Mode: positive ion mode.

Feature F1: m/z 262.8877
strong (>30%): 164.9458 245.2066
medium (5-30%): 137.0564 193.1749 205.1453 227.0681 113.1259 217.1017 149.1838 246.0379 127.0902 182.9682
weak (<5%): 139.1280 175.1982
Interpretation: Reads as inorganic or metal-containing ion. A better scan would help confirm this. Confidence 0.78. Observed at 2.6 min.

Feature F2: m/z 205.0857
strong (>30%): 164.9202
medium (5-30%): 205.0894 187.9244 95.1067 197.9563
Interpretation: Reads as inorganic or metal-containing ion. A better scan would help confirm this. Confidence 0.78. Observed at 2.6 min.

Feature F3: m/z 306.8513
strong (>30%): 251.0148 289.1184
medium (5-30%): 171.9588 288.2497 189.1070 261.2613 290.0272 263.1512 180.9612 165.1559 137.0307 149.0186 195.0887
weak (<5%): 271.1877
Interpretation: Reads as inorganic or metal-containing ion. A better scan would help confirm this. Confidence 0.78. Observed at 2.7 min.

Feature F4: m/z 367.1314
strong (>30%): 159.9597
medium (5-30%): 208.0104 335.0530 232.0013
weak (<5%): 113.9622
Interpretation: Composition C17H23N2O5S+; not identified further. A better scan would help confirm this. Much of the strong signal is not assigned to this ion. Observed at 2.7 min.

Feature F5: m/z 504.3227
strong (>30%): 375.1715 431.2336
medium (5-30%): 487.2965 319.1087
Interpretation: Neutral losses: NH3 to 487.2965. Assigned ions: 487.2965 C29H44O4P+, 431.2336 C25H36O4P+, 375.1715 C21H28O4P+. Tentative composition C29H47NO4P+. Confidence 0.59. Observed at 2.7 min.
Structure candidates for C29H43O4P [M+NH4]+, most likely first: CC(C)(C)c1cc2c(c(C(C)(C)C)c1)OP(=O)(O)Oc1c(cc(C(C)(C)C)cc1C(C)(C)C)C2 (0.47) | something else (0.53)

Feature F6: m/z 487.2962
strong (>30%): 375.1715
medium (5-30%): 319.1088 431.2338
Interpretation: Neutral losses: C4H8 to 431.2338. Tentatively CC(C)(C)c1cc2c(c(C(C)(C)C)c1)OP(=O)(O)Oc1c(cc(C(C)(C)C)cc1C(C)(C)C)C2 (C29H43O4P, [M+H]+). Class: Organic phosphoric acids and derivatives. Confidence 0.54. Observed at 2.7 min.
Structure candidates for C29H43O4P [M+H]+, most likely first: CC(C)(C)c1cc2c(c(C(C)(C)C)c1)OP(=O)(O)Oc1c(cc(C(C)(C)C)cc1C(C)(C)C)C2 (0.54) | CC(C)(C)c1ccc2c(C(C)(C)C)c1Cc1c(C(C)(C)C)ccc(c1C(C)(C)C)OP(=O)(O)O2 (0.04) | COP1(=O)Oc2c(cc(C(C)(C)C)cc2C(C)(C)C)-c2cc(C(C)(C)C)cc(C(C)(C)C)c2O1 (0.04) | CC(C)(C)c1cc2c(c(C(C)(C)C)c1)Cc1c(cc(C(C)(C)C)cc1C(C)(C)C)OP(=O)(O)O2 (0.04) | something else (0.34)

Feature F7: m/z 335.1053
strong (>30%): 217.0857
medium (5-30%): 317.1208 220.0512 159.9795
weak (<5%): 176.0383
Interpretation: Tentative composition C16H19N2O4S+. Confidence 0.59. Observed at 2.8 min.

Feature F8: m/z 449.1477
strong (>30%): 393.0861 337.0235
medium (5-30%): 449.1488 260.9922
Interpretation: Neutral losses: C4H8 to 393.0861. Tentative composition C19H31O8P2+. A better scan would help confirm this. Confidence 0.71. Observed at 2.8 min.
Structure candidates for C19H30O8P2 [M+H]+, most likely first: CC(C)(C)c1ccc(OP2(=O)OCC3(COP(=O)(O)OC3)CO2)c(C(C)(C)C)c1 (0.32) | something else (0.68)

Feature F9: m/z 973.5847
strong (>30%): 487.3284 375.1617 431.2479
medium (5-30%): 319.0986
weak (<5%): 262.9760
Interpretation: Tentative composition C58H87O8P2+. A better scan would help confirm this. Confidence 0.82. Observed at 2.8 min.
Structure candidates for C29H43O4P [2M+H]+, most likely first: CC(C)(C)c1cc2c(c(C(C)(C)C)c1)OP(=O)(O)Oc1c(cc(C(C)(C)C)cc1C(C)(C)C)C2 (0.30) | something else (0.70)

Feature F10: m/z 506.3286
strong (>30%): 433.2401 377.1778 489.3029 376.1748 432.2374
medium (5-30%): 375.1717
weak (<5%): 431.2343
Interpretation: Neutral losses: NH3 to 489.3029. Tentative composition C29H47NO4P+. What was isolated is the M+2 isotope of that ion. Observed at 2.8 min.

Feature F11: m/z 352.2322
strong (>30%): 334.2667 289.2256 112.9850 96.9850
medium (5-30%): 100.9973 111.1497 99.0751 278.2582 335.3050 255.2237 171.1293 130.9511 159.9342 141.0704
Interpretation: Composition C16H34NO7+; not identified further. A better scan would help confirm this. Much of the strong signal is not assigned to this ion. Observed at 3.1 min.

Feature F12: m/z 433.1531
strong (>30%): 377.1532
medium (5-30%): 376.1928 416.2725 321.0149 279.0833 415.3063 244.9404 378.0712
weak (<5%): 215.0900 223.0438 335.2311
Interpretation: Ranked ion formulas (unconfirmed): C20H25N4O5S+ (score 0.15, explains 44%). Observed at 3.1 min.

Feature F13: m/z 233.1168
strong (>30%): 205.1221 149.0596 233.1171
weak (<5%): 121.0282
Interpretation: Neutral losses: CO to 205.1221. Main product ions: 205.1221 C13H17O2+, 149.0596 C9H9O2+. [M+H-H2O]+ of C14H18O4; a weak lead is 5-(4-ethoxyphenyl)-3-methyl-5-oxopentanoic acid, CCOc1ccc(C(=O)CC(C)CC(=O)O)cc1 or something close to it. Class: Organooxygen compounds. Confidence 0.52. Observed at 3.2 min.
Structure candidates for C14H18O4 [M+H-H2O]+, most likely first: 5-(4-ethoxyphenyl)-3-methyl-5-oxopentanoic acid, CCOc1ccc(C(=O)CC(C)CC(=O)O)cc1 (0.29) | something else (0.71)

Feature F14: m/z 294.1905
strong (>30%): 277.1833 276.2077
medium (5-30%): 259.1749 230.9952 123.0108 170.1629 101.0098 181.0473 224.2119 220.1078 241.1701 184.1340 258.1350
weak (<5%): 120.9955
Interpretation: Tentative composition C13H28NO6+. A better scan would help confirm this. Much of the strong signal is not assigned to this ion. Observed at 3.2 min.

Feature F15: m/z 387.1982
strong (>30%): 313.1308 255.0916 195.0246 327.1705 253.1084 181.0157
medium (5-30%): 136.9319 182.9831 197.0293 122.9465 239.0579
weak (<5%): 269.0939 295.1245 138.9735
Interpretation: Tentative composition C17H32NaO8+. A better scan would help confirm this. Much of the strong signal is not assigned to this ion. Observed at 3.3 min.

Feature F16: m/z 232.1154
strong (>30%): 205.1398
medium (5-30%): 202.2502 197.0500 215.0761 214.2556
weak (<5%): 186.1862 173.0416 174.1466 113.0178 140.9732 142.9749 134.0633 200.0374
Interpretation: Tentative composition C8H19NNaO5+. This ion alone may not settle the call. Observed at 3.4 min.

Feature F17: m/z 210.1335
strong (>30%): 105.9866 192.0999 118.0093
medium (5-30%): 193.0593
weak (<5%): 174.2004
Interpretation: Tentative composition C8H20NO5+. A better scan would help confirm this. Much of the strong signal is not assigned to this ion. Observed at 3.4 min.

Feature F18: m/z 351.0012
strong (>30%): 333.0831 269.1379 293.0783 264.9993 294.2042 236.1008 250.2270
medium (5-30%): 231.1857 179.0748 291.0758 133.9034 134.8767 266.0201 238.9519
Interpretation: Reads as salt cluster ion (C8H12O8Na5+). A better scan would help confirm this. Confidence 0.94. Observed at 3.4 min.

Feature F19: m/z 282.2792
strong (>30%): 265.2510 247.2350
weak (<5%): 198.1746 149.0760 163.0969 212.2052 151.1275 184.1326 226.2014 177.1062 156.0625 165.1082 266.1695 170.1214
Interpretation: Tentative composition C18H36NO+. A better scan would help confirm this. Confidence 0.80. Observed at 3.5 min.

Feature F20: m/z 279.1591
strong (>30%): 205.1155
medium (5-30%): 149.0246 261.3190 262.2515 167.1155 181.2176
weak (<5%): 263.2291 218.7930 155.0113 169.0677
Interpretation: Composition C16H23O4+; not identified further. A better scan would help confirm this. Much of the strong signal is not assigned to this ion. Observed at 3.5 min.

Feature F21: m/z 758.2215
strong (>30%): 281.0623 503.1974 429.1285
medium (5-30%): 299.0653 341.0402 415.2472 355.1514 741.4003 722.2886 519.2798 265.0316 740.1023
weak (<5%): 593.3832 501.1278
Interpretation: Reads as siloxane background ion. A better scan would help confirm this. Confidence 0.86. Observed at 3.7 min.

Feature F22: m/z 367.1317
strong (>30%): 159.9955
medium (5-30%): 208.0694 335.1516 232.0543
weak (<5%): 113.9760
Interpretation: Composition C17H23N2O5S+; not identified further. A better scan would help confirm this. Much of the strong signal is not assigned to this ion. Observed at 3.8 min.

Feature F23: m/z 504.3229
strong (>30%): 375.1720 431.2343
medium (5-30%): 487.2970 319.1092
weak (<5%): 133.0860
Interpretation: Neutral losses: NH3 to 487.2970. Main product ions: 431.2343 C25H36O4P+, 375.1720 C21H28O4P+. Tentative composition C29H47NO4P+. Confidence 0.59. Observed at 3.8 min.
Structure candidates for C29H43O4P [M+NH4]+, most likely first: CC(C)(C)c1cc2c(c(C(C)(C)C)c1)OP(=O)(O)Oc1c(cc(C(C)(C)C)cc1C(C)(C)C)C2 (0.47) | something else (0.53)

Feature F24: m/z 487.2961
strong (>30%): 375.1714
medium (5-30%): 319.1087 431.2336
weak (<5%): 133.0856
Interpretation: Neutral losses: C4H8 to 431.2336. Tentatively CC(C)(C)c1cc2c(c(C(C)(C)C)c1)OP(=O)(O)Oc1c(cc(C(C)(C)C)cc1C(C)(C)C)C2 (C29H43O4P, [M+H]+). Class: Organic phosphoric acids and derivatives. Confidence 0.52. Observed at 3.8 min.
Structure candidates for C29H43O4P [M+H]+, most likely first: CC(C)(C)c1cc2c(c(C(C)(C)C)c1)OP(=O)(O)Oc1c(cc(C(C)(C)C)cc1C(C)(C)C)C2 (0.52) | something else (0.48)

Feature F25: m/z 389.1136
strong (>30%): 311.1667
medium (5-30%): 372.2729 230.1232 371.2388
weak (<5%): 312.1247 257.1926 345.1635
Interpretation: Composition C17H22N2NaO5S+; not identified further. This ion alone may not settle the call. Much of the strong signal is not assigned to this ion. Observed at 3.9 min.

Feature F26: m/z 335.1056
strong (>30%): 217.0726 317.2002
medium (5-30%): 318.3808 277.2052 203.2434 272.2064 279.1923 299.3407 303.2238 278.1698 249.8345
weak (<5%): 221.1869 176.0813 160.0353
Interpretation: Likely Penicillin G, CC1(C)SC2C(NC(=O)Cc3ccccc3)C(=O)N2C1C(=O)O or a close isomer (C16H18N2O4S, [M+H]+). A better scan would help confirm this. Confidence 0.83. Observed at 3.9 min.
Structure candidates for C16H18N2O4S [M+H]+, most likely first: Penicillin G, CC1(C)SC2C(NC(=O)Cc3ccccc3)C(=O)N2C1C(=O)O (0.83) | benzylpenicillenic acid, CC(C)(S)C(NC=C1N=C(Cc2ccccc2)OC1=O)C(=O)O (0.03) | something else (0.14)

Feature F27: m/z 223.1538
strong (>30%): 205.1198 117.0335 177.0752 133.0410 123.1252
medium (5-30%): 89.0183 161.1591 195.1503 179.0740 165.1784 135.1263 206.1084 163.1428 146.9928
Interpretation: Composition C10H23O5+; not identified further. A better scan would help confirm this. Much of the strong signal is not assigned to this ion. Observed at 4.0 min.

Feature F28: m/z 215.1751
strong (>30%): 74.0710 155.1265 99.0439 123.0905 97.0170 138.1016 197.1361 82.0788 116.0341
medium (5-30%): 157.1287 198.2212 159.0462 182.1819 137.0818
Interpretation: Tentative composition C11H23N2O2+. A better scan would help confirm this. Much of the strong signal is not assigned to this ion. Observed at 4.0 min.

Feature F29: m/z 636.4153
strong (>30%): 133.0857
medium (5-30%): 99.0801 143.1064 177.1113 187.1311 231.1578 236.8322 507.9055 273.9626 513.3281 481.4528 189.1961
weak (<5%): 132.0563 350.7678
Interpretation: Assigned ions: 133.0857 C6H13O3+, 99.0801 C6H11O+. Tentative composition C28H62NO14+. Confidence 0.64. Observed at 4.1 min.
Structure candidates for C28H58O14 [M+NH4]+, most likely first: OCCOCCOCCOCCOCCOCCOCCCCOCCOCCOCCOCCOCCOCCO (in silico) (0.08) | OCCOCCOCCOCCOCCOCCCCOCCOCCOCCOCCOCCOCCOCCO (in silico) (0.03) | something else (0.89)

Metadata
Species: Homo sapiens
Acquired on: LTQ Orbitrap Velos
Preparation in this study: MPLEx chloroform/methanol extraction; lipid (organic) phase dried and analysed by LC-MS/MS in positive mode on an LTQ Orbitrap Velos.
Time: 24 hours
Material: Calu-3 2B4 cells
Treatment: MERS-CoV delta4b mutant infection
Method: lipidomics, positive mode
Data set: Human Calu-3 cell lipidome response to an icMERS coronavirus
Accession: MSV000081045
